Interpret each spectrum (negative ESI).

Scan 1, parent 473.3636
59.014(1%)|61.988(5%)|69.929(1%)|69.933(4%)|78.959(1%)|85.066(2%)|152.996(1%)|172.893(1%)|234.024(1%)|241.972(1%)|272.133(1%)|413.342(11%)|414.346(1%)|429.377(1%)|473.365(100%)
Best ion formula, uncertain: C30H49O4-. CE 27.5.
Annotated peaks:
59.014 C2H3O2-
85.066 C5H9O-
413.342 C28H45O2- (C2H4O2 lost)
473.365 C30H49O4- precursor

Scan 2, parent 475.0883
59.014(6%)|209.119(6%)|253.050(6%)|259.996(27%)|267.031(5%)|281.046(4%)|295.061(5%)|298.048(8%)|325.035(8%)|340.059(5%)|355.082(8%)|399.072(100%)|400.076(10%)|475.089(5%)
C22H19O12-; most likely C22H20O12 as [M-H]-. No structure assigned. CE 27.5.
Annotated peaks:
59.014 C2H3O2-
253.050 C15H9O4-
281.046 C16H9O5-
295.061 C17H11O5-
325.035 C17H9O7-
355.082 C19H15O7-
399.072 C20H15O9- (C2H4O3 lost)
475.089 C22H19O12- precursor

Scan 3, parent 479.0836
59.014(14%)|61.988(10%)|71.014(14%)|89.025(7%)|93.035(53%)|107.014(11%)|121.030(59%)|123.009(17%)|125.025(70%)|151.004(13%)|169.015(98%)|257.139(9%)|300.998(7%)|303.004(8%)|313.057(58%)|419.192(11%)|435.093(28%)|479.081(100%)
Best ion formula, uncertain: C21H19O13-. CE 27.5.
Annotated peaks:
59.014 C2H3O2-
71.014 C3H3O2-
89.025 C3H5O3-
93.035 C6H5O-
121.030 C7H5O2-
125.025 C6H5O3-
169.015 C7H5O5-
313.057 C13H13O9-
435.093 C20H19O11- (CO2 lost)
479.081 C21H19O13- precursor

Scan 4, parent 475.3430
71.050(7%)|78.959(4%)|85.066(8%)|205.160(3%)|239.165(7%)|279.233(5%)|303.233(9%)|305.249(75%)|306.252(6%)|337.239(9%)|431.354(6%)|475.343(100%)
Best ion formula, uncertain: C29H47O5-. CE 27.5.
Annotated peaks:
71.050 C4H7O-
85.066 C5H9O-
205.160 C14H21O-
239.165 C14H23O3-
279.233 C18H31O2-
303.233 C20H31O2-
305.249 C20H33O2-
337.239 C20H33O4-
431.354 C28H47O3- (CO2 lost)
475.343 C29H47O5- precursor

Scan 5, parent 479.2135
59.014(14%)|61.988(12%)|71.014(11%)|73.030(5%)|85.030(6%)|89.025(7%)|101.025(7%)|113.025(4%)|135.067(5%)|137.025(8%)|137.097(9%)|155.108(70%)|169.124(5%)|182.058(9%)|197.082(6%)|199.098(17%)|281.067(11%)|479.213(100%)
Ranked ion formulas (unconfirmed): C22H31N4O8- (94% of fragment height). Neutral losses: C12H20O10 to 155.108. Small ions: 169.124 C10H17O2-, 155.108 C9H15O2-, 137.097 C9H13O-, 135.067 C5H11O4-, 113.025 C5H5O3-, 101.025 C4H5O3-, 89.025 C3H5O3-, 85.030 C4H5O2-, 73.030 C3H5O2-, 71.014 C3H3O2-, 59.014 C2H3O2-. CE 27.5.

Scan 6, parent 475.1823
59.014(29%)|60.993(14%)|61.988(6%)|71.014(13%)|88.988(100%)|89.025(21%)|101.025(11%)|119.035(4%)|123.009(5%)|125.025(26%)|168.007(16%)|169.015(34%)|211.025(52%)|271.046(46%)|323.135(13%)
Ranked ion formulas (unconfirmed): C21H31O12- (94% of fragment height); C22H27N4O8- (98% of fragment height). If C21H31O12-: main product ions: 323.135 C13H23O9-, 271.046 C11H11O8-, 211.025 C9H7O6-, 169.015 C7H5O5-, 125.025 C6H5O3-, 119.035 C4H7O4-, 101.025 C4H5O3-, 89.025 C3H5O3-, 88.988 C2HO4-, 71.014 C3H3O2-, 60.993 CHO3-, 59.014 C2H3O2-. CE 27.5.

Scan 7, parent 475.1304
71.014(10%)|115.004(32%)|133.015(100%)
Best ion formula, uncertain: C16H27O16-. CE 27.5.
Annotated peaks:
71.014 C3H3O2-
115.004 C4H3O4-
133.015 C4H5O5-

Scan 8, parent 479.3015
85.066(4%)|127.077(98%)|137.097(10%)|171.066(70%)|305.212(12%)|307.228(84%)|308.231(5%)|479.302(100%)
Ranked ion formulas (unconfirmed): C27H43O7- (85% of fragment height). The first would be C27H44O7 as [M-H]-. If C27H43O7-: main product ions: 307.228 C19H31O3-, 305.212 C19H29O3-, 171.066 C8H11O4-, 137.097 C9H13O-, 127.077 C7H11O2-, 85.066 C5H9O-. CE 27.5.

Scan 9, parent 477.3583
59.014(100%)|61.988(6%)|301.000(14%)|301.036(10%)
Best ion formula, uncertain: C29H49O5-. CE 27.5.
Ranked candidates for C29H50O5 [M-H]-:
CC(=O)OCC(C)CCCC(C)C1CCC2C3CC(O)C4(O)CC(O)CCC4(C)C3CCC12C: 0.12
CC(=O)OCC12CCC3C(CC(O)C4(O)CC(O)CCC34C)C1CCC2C(C)CCCC(C)C: 0.03
other: 0.85
Annotated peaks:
59.014 C2H3O2-

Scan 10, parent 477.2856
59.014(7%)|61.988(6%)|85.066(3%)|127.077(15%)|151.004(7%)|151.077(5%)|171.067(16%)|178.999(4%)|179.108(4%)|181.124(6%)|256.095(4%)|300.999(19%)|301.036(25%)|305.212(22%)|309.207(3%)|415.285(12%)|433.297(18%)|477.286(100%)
Best ion formula, uncertain: C27H41O7-. CE 27.5.
Annotated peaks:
59.014 C2H3O2-
85.066 C5H9O-
127.077 C7H11O2-
151.077 C9H11O2-
171.067 C8H11O4-
179.108 C11H15O2-
181.124 C11H17O2-
256.095 C12H16O6-•
305.212 C19H29O3-
309.207 C18H29O4-
415.285 C26H39O4- (CH2O3 lost)
433.297 C26H41O5- (CO2 lost)
477.286 C27H41O7- precursor

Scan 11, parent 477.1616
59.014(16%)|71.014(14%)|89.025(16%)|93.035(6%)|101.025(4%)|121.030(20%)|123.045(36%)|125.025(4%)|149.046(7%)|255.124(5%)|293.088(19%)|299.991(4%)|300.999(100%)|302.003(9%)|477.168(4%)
Ranked ion formulas (unconfirmed): C21H25N4O9- (95% of fragment height). Small ions: 149.046 C5H9O5-, 123.045 C7H7O2-, 93.035 C6H5O-, 89.025 C3H5O3-, 71.014 C3H3O2-, 59.014 C2H3O2-. Often a marker: 89.025 (lactate); isomers are possible. CE 27.5.

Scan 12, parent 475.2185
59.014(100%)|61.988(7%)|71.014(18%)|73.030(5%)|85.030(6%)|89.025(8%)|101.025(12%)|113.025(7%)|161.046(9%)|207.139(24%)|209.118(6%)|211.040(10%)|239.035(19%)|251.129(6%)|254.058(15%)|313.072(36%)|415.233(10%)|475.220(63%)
C22H35O11-; most likely C22H36O11 as [M-H]-. No structure assigned. CE 27.5.
Annotated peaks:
59.014 C2H3O2-
71.014 C3H3O2-
73.030 C3H5O2-
85.030 C4H5O2-
89.025 C3H5O3-
101.025 C4H5O3-
113.025 C5H5O3-
161.046 C6H9O5-
207.139 C13H19O2-
209.118 C12H17O3-
211.040 C13H7O3-
251.129 C14H19O4-
254.058 C15H10O4-•
475.220 C22H35O11- precursor

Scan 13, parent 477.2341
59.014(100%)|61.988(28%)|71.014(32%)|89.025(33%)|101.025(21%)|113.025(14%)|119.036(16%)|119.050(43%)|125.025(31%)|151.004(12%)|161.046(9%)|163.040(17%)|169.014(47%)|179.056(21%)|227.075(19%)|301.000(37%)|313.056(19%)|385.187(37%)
Best ion formula, uncertain: C22H37O11-. CE 27.5.
Annotated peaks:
59.014 C2H3O2-
71.014 C3H3O2-
89.025 C3H5O3-
101.025 C4H5O3-
113.025 C5H5O3-
119.036 C4H7O4-
119.050 C8H7O-
125.025 C6H5O3-
161.046 C6H9O5-
163.040 C9H7O3-
169.014 C7H5O5-
179.056 C6H11O6-
385.187 C19H29O8- (C3H8O3 lost)

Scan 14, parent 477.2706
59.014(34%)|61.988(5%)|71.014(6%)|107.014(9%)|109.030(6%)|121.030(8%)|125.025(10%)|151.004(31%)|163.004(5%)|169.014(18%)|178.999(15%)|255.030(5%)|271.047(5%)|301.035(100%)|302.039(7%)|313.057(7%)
Small ions: 125.025 C6H5O3-, 109.030 C6H5O2-, 71.014 C3H3O2-, 59.014 C2H3O2-. CE 27.5.

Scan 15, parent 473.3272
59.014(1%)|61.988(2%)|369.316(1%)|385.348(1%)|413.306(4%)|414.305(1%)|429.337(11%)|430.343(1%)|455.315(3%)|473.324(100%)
Neutral losses: C2H4O2 to 413.306. Small ions: 59.014 C2H3O2-. CE 27.5.

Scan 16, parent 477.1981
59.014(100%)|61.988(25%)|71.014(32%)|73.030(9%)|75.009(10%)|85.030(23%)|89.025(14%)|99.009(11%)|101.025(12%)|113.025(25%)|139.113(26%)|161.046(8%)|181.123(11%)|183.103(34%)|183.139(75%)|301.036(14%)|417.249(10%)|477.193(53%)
Ranked ion formulas (unconfirmed): C21H33O12- (83% of fragment height); C22H29N4O8- (93% of fragment height). If C21H33O12-: peaks explained: 183.139 C11H19O2-, 183.103 C10H15O3-, 181.123 C11H17O2-, 161.046 C6H9O5-, 139.113 C9H15O-, 113.025 C5H5O3-, 101.025 C4H5O3-, 99.009 C4H3O3-, 89.025 C3H5O3-, 85.030 C4H5O2-, 75.009 C2H3O3-, 73.030 C3H5O2-, 71.014 C3H3O2-, 59.014 C2H3O2-. CE 27.5.

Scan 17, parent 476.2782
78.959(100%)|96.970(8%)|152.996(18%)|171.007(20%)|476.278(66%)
Likely GP-NAE 18:2, CCCCCC=CCC=CCCCCCCCC(=O)NCCOP(=O)(O)OCC(O)CO or a close isomer (C23H44NO7P, [M-H]-). Likely class: Glycerophospholipids. CE 27.5.
Ranked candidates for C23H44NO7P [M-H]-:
GP-NAE 18:2, CCCCCC=CCC=CCCCCCCCC(=O)NCCOP(=O)(O)OCC(O)CO: 0.78
other: 0.22
Annotated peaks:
78.959 O3P-
96.970 H2O4P-
152.996 C3H6O5P-
171.007 C3H8O6P-
476.278 C23H43NO7P- precursor

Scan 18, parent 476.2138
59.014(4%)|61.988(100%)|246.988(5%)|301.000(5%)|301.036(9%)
Ranked ion formulas (unconfirmed): C21H34NO11- (79% of fragment height). CE 27.5.

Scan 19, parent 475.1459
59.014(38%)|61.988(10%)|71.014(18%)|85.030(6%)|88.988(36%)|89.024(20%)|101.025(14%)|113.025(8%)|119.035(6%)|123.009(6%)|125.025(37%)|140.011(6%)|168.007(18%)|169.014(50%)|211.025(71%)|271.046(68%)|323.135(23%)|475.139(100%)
Ranked ion formulas (unconfirmed): C20H27O13- (96% of fragment height); C21H23N4O9- (100% of fragment height). If C20H27O13-: fragments: 323.135 C13H23O9-, 271.046 C11H11O8-, 211.025 C9H7O6-, 169.014 C7H5O5-, 125.025 C6H5O3-, 119.035 C4H7O4-, 113.025 C5H5O3-, 101.025 C4H5O3-, 89.024 C3H5O3-, 88.988 C2HO4-, 85.030 C4H5O2-, 71.014 C3H3O2-, 59.014 C2H3O2-. CE 27.5.

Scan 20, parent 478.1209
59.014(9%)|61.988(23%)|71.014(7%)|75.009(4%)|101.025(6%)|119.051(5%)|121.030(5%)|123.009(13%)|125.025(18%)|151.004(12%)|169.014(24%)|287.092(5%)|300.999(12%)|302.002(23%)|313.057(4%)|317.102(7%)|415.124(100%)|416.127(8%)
Small ions: 125.025 C6H5O3-, 101.025 C4H5O3-, 71.014 C3H3O2-, 59.014 C2H3O2-. CE 27.5.

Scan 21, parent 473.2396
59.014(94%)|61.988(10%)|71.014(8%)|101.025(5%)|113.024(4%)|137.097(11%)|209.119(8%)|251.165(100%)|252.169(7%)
Best ion formula, uncertain: C23H37O10-. CE 27.5.
Annotated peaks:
59.014 C2H3O2-
71.014 C3H3O2-
101.025 C4H5O3-
113.024 C5H5O3-
137.097 C9H13O-
209.119 C12H17O3-
251.165 C15H23O3-

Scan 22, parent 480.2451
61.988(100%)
Ranked ion formulas (unconfirmed): C21H38NO11- (100% of fragment height). CE 27.5.

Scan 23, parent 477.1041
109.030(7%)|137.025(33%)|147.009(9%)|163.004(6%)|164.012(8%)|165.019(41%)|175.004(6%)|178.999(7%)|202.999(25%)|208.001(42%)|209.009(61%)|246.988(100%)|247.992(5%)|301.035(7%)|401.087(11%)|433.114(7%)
C22H21O12-; most likely C22H22O12 as [M-H]-. No structure assigned. CE 27.5.
Annotated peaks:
109.030 C6H5O2-
137.025 C7H5O3-
165.019 C8H5O4-
209.009 C9H5O6-
301.035 C15H9O7-
401.087 C20H17O9- (C2H4O3 lost)
433.114 C21H21O10- (CO2 lost)

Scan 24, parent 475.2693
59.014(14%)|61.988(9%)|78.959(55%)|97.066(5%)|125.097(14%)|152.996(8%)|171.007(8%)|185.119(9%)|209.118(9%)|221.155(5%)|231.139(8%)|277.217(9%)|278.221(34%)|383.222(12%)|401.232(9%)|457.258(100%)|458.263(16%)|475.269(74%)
C27H39O7-; most likely C27H40O7 as [M-H]-. No structure assigned. CE 27.5.

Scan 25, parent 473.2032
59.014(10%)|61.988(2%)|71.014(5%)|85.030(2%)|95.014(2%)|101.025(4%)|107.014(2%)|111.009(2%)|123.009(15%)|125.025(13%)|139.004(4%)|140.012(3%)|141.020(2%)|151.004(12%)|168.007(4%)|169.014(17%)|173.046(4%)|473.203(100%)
Ranked ion formulas (unconfirmed): C22H33O11- (90% of fragment height); C23H29N4O7- (97% of fragment height). If C22H33O11-: main product ions: 173.046 C7H9O5-, 169.014 C7H5O5-, 141.020 C6H5O4-, 125.025 C6H5O3-, 111.009 C5H3O3-, 101.025 C4H5O3-, 95.014 C5H3O2-, 85.030 C4H5O2-, 71.014 C3H3O2-, 59.014 C2H3O2-. CE 27.5.

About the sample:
Species named by the depositors: Quercus aliena var. acutiserrata
MS platform: Q Exactive
Study: Reference metabolome of Quercus aliena var. acutiserrata, several tissues, redundant spectra removed
